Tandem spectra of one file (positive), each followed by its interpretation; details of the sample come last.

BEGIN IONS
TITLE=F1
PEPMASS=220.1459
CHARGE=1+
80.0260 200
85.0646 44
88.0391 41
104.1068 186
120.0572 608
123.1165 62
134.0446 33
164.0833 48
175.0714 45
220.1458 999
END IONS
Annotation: Likely formula C11H22ClNO ([M+H]+, ion C11H23ClNO+). (p = 0.76). tR 17 s.
Peak formulas, by exact mass: 220.1458 C11H23ClNO+ (precursor); 164.0833 C7H15ClNO+; 123.1165 C9H15+; 120.0572 C5H11ClN+; 104.1068 C5H14NO+; 85.0646 C5H9O+; 80.0260 C2H7ClN+
Candidates for C11H22ClNO [M+H]+, with the chance of each: CC1(C)CC(O)CC(C)(C)N1CCCl (in silico), p=0.13; not listed, p=0.87

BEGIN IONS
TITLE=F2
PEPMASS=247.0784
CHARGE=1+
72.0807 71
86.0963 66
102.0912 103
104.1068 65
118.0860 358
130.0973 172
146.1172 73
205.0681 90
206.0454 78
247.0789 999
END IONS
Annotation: Mass differences fit C2H2O to 205.0681. Low-mass fragments fit 72.0807 C4H10N+. tR 17 s.

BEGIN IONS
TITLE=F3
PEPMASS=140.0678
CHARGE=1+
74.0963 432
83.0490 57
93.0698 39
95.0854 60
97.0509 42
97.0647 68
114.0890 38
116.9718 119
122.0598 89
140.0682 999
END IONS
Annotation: Composition C5H11NNaO2+; not identified further. Possibly formed in the source. tR 18 s.

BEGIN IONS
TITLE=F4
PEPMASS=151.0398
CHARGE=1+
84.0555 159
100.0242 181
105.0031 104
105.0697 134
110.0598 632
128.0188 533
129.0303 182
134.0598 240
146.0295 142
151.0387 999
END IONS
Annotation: Best ion formula, uncertain: C8H7O3+. tR 18 s.

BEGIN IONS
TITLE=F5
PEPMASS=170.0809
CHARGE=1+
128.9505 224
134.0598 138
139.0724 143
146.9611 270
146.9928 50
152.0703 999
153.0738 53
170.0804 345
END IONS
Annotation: Likely formula C8H11NO3 ([M+H]+, ion C8H12NO3+). (p = 0.87). tR 19 s.
Peak formulas, by exact mass: 170.0804 C8H12NO3+ (precursor); 152.0703 C8H10NO2+; 134.0598 C8H8NO+
Candidates for C8H11NO3 [M+H]+, with the chance of each: Norepinephrine, NCC(O)c1ccc(O)c(O)c1, p=0.36; pyridoxine, Cc1ncc(CO)c(CO)c1O, p=0.05; not listed, p=0.59

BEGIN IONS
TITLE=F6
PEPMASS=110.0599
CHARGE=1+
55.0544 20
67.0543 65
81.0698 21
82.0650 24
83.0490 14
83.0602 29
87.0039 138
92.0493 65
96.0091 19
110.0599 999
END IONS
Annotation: Composition C6H8NO+; not identified further. A better scan would help confirm this. tR 19 s.

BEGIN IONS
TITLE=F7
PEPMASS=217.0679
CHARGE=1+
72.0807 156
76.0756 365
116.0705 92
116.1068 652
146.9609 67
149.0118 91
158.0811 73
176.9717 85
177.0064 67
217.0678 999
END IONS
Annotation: Best ion formula, uncertain: C7H14NaO6+. A better scan would help confirm this. tR 19 s.

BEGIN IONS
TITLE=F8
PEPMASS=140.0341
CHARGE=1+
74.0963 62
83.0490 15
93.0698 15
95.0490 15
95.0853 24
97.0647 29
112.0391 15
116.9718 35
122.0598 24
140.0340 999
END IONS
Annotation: Best ion formula, uncertain: C6H6NO3+. A better scan would help confirm this. tR 19 s.

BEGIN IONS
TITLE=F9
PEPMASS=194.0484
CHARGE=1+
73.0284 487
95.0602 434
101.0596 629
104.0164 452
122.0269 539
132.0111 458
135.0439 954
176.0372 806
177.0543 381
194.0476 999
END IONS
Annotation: Best ion formula, uncertain: C6H12NO4S+. (p = 0.59). tR 21 s.
Peak formulas, by exact mass: 194.0476 C6H12NO4S+ (precursor); 176.0372 C6H10NO3S+; 132.0111 C4H6NO2S+; 122.0269 C3H8NO2S+; 104.0164 C3H6NOS+; 101.0596 C5H9O2+; 73.0284 C3H5O2+

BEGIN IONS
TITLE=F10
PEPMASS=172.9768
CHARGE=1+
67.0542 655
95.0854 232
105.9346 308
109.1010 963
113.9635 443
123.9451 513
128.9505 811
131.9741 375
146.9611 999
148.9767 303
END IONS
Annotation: Probably not a sample metabolite as such: iron adduct ion, FeC4H7NO3+. (p = 0.95). tR 21 s.

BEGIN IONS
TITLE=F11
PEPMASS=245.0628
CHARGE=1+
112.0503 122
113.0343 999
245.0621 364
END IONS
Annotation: Composition C8H14NaO7+; not identified further. This ion alone may not settle the call. Some main peaks are unassigned, so the spectrum may be mixed. tR 21 s.

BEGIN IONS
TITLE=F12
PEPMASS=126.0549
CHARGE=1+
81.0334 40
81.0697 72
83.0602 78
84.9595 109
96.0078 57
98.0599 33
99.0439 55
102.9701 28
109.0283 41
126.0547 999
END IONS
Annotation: Composition C6H8NO2+; not identified further. (p = 0.97). tR 22 s.
Peak formulas, by exact mass: 126.0547 C6H8NO2+ (precursor); 109.0283 C6H5O2+; 99.0439 C5H7O2+; 98.0599 C5H8NO+; 96.0078 C4H2NO2+; 81.0334 C5H5O+

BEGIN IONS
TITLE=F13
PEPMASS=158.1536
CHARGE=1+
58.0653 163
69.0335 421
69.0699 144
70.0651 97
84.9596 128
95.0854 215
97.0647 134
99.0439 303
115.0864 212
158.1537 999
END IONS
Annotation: Best ion formula, uncertain: C9H20NO+. tR 23 s.

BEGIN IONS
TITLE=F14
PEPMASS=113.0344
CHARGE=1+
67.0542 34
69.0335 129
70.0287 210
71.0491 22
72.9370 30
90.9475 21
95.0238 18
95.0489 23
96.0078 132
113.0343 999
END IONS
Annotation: Likely formula C4H4N2O2 ([M+H]+, ion C4H5N2O2+). A better scan would help confirm this. (p = 0.93). tR 23 s.
Peak formulas, by exact mass: 113.0343 C4H5N2O2+ (precursor); 96.0078 C4H2NO2+; 95.0238 C4H3N2O+; 70.0287 C3H4NO+
Candidates for C4H4N2O2 [M+H]+, with the chance of each: Uracil, O=c1cc[nH]c(=O)[nH]1, p=0.24; 4-iminooxazin-3-one, N=c1cco[nH]c1=O, p=0.05; not listed, p=0.71

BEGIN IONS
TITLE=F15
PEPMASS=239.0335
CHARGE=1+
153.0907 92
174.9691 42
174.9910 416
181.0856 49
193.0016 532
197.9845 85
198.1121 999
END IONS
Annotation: Reads as metal adduct ion. (p = 0.54). tR 23 s.

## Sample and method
Organism: Alternaria
Acquired on: Q Exactive
Preparation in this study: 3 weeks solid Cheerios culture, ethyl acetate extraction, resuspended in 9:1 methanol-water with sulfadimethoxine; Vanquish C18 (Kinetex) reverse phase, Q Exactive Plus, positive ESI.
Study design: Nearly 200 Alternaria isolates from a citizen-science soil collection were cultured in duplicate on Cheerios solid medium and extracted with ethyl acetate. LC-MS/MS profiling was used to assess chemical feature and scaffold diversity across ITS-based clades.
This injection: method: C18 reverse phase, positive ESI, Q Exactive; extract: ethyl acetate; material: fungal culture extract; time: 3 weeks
Project: Chemical and Genetic Fungal Diversity
